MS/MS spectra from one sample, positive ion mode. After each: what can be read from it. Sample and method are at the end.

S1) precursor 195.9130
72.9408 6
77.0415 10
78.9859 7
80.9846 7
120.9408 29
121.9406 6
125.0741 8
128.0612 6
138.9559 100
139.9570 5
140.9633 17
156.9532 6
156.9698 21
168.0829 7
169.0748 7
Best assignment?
Reads as inorganic or metal-containing ion. Eluted at 3.1 min.

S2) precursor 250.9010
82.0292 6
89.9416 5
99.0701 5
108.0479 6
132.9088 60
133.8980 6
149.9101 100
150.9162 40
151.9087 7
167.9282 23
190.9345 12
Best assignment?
Reads as inorganic or metal-containing ion. Eluted at 0.5 min.

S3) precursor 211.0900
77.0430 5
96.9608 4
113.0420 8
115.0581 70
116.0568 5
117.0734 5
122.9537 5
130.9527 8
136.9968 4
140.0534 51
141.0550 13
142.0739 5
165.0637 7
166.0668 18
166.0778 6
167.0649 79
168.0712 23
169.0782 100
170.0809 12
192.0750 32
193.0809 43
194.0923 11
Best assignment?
Tentative composition C13H11N2O+. A better scan would help confirm this. Much of the strong signal is not assigned to this ion. Eluted at 2.5 min.

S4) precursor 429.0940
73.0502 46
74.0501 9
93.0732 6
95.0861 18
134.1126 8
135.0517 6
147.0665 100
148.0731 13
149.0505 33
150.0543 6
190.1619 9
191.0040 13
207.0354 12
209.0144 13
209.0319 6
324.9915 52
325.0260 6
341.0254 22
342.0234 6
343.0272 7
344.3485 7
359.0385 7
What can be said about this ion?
Reads as siloxane background ion. Eluted at 16.2 min.

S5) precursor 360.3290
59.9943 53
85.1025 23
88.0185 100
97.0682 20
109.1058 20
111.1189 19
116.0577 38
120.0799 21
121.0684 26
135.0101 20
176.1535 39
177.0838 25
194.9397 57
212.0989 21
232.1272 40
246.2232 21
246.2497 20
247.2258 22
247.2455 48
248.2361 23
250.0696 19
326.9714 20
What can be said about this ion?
The ion is C22H43NNaO+. This ion alone may not settle the call. Eluted at 11.0 min.
